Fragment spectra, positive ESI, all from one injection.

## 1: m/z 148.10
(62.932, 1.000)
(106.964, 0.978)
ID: Reads as inorganic or metal-containing ion. This scan alone may not settle the call. Confidence 0.78. Eluted at 9.6 min.

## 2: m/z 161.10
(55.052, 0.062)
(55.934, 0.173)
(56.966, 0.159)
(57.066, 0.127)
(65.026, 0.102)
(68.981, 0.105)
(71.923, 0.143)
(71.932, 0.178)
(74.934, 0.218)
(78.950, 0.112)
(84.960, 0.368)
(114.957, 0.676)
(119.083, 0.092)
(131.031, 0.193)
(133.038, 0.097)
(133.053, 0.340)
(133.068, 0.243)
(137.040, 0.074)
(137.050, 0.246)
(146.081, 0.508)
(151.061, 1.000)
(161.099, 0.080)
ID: Reads as inorganic or metal-containing ion. This scan alone may not settle the call. Confidence 0.78. Eluted at 10.0 min.

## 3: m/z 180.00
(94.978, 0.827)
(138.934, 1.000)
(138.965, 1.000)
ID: Reads as inorganic or metal-containing ion. This scan alone may not settle the call. Confidence 0.78. Eluted at 9.8 min.

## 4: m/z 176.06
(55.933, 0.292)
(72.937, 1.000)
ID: Reads as inorganic or metal-containing ion. This scan alone may not settle the call. Confidence 0.78. Eluted at 10.0 min.

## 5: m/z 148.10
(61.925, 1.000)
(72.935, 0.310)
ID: Reads as inorganic or metal-containing ion. This scan alone may not settle the call. Confidence 0.78. Eluted at 9.8 min.

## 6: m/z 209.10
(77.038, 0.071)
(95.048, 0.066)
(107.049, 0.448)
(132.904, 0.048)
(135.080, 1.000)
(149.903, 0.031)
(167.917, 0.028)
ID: Reads as inorganic or metal-containing ion. This scan alone may not settle the call. Confidence 0.78. Eluted at 9.7 min.

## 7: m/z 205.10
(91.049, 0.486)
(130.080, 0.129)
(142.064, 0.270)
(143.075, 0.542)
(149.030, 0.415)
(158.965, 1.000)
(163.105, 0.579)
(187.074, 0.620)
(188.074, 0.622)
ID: Reads as inorganic or metal-containing ion. This scan alone may not settle the call. Confidence 0.78. Eluted at 9.9 min.

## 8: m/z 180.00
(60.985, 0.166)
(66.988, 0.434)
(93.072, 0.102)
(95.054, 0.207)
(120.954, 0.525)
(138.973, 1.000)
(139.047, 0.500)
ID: Reads as inorganic or metal-containing ion. This scan alone may not settle the call. Confidence 0.78. Eluted at 10.0 min.

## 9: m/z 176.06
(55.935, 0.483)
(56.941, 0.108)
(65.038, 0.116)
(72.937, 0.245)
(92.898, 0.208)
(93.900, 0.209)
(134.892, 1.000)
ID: Reads as inorganic or metal-containing ion. This scan alone may not settle the call. Confidence 0.78. Eluted at 9.8 min.

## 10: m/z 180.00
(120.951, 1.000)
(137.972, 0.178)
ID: Reads as inorganic or metal-containing ion. This scan alone may not settle the call. Confidence 0.78. Eluted at 9.7 min.

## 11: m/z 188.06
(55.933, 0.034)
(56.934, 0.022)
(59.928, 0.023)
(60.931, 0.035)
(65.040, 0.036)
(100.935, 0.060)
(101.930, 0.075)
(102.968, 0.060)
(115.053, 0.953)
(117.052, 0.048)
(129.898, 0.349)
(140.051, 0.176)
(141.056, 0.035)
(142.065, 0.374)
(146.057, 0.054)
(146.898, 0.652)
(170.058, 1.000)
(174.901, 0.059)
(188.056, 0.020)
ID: Reads as inorganic or metal-containing ion. This scan alone may not settle the call. Confidence 0.78. Eluted at 9.9 min.

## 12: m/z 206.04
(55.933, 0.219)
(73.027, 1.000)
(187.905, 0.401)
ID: Reads as inorganic or metal-containing ion. This scan alone may not settle the call. Confidence 0.78. Eluted at 9.9 min.

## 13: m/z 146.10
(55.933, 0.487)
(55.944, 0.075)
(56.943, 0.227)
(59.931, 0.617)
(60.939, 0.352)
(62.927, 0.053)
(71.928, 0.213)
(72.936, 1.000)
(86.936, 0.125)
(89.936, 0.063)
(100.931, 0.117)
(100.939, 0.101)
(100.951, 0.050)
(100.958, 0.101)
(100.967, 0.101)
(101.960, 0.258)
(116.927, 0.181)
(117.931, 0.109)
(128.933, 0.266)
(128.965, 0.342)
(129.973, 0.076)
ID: Reads as inorganic or metal-containing ion. Confidence 0.80. The spectrum may be mixed. Eluted at 10.0 min.

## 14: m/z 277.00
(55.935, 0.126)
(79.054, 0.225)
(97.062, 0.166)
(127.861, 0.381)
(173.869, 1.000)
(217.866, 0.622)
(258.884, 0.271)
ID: Reads as inorganic or metal-containing ion. Confidence 0.80. Eluted at 9.8 min.

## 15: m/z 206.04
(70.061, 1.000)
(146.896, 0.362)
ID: Reads as inorganic or metal-containing ion. This scan alone may not settle the call. Confidence 0.78. Eluted at 9.9 min.

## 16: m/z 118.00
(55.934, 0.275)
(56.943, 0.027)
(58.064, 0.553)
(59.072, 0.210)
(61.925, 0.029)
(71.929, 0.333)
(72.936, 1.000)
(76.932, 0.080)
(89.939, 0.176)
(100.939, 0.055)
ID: Reads as inorganic or metal-containing ion. Confidence 0.80. Eluted at 10.1 min.

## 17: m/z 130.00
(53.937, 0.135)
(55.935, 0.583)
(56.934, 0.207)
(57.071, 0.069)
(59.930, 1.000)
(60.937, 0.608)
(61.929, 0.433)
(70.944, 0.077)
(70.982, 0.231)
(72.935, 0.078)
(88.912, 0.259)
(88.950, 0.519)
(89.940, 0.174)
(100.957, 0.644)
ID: Reads as inorganic or metal-containing ion. Confidence 0.80. Eluted at 9.7 min.

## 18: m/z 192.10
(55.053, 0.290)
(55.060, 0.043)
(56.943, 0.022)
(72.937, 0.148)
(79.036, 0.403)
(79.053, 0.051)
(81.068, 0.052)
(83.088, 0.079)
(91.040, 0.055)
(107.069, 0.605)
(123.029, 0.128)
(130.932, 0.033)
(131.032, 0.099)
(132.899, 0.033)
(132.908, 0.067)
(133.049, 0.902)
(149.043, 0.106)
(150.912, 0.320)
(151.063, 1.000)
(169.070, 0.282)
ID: Reads as inorganic or metal-containing ion. This scan alone may not settle the call. Confidence 0.78. Eluted at 10.0 min.

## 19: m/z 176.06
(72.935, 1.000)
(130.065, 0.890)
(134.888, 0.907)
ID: Reads as inorganic or metal-containing ion. This scan alone may not settle the call. Confidence 0.78. Eluted at 10.0 min.

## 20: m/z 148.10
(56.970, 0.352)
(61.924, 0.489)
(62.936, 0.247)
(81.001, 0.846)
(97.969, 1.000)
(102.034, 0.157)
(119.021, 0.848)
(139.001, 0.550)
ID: Reads as inorganic or metal-containing ion. This scan alone may not settle the call. Confidence 0.78. Eluted at 10.0 min.

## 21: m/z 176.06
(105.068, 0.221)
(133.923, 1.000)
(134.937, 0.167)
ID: Reads as inorganic or metal-containing ion. This scan alone may not settle the call. Confidence 0.78. Eluted at 9.7 min.

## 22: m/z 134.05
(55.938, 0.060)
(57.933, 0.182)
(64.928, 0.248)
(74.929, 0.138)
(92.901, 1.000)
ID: Reads as inorganic or metal-containing ion. This scan alone may not settle the call. Confidence 0.78. Eluted at 9.7 min.

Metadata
Organism or sample type: Mus musculus
Mass spectrometer: ABI Sciex 5600 TripleTOF
Study design: Mouse serum tryptophan metabolites were measured to test whether their levels depend on AHR and CYP1A1 expression. Serum from wild type, Ahr heterozygous and Ahr knockout mice on chow was compared, and wild type mice with or without PCB126 exposure were also compared.
Preparation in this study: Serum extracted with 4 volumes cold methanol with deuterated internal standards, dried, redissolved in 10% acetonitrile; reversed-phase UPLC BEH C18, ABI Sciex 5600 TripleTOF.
Sample metadata: treatment: PCB126; material: serum; genotype: wild type; chromatography: Reversed phase; ACQUITY UPLC BEH C18 (100 x 2.1mm,1.7um)
Title: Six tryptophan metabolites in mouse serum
